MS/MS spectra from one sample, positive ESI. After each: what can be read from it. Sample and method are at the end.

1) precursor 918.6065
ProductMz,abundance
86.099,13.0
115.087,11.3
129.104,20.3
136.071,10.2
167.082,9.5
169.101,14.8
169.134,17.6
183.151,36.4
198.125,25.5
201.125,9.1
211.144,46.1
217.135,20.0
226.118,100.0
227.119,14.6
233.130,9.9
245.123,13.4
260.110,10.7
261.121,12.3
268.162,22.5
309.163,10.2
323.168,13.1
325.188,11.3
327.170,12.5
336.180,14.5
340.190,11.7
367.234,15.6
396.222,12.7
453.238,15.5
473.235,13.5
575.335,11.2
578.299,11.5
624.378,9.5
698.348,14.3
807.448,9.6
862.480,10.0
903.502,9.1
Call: By mass alone: 167.082 C8H11N2O2+, 115.087 C5H11N2O+. No confident formula. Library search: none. Eluted at 328 s.

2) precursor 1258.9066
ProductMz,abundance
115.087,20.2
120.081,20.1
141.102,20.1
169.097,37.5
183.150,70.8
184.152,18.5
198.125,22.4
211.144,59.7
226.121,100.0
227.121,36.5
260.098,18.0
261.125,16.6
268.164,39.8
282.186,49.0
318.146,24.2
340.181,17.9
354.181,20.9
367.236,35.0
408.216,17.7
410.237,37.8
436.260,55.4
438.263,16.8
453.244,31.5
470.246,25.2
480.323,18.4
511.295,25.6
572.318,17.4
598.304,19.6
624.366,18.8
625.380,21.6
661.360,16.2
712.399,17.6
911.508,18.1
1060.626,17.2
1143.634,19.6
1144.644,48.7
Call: By mass alone: 120.081 C8H10N+, 115.087 C5H11N2O+. No confident formula. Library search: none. Eluted at 331 s.

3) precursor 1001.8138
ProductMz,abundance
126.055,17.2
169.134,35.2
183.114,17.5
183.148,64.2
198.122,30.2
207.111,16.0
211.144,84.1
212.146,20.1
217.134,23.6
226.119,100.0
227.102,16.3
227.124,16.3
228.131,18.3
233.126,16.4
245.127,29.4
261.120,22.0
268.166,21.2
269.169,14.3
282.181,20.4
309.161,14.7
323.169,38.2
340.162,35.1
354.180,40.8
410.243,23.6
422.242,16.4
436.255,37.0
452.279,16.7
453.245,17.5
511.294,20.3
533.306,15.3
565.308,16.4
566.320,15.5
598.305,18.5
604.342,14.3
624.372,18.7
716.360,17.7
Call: By mass alone: 169.134 C9H17N2O+. No confident formula. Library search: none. Eluted at 335 s.

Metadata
Sample origin: Homo sapiens
Mass spectrometer: maXis
Method: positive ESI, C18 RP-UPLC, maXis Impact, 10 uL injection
Extract: methanol-water (4:1)
Clinical group: healthy
Material: breast milk
Tags: breast milk, GNPS, SEED CMI
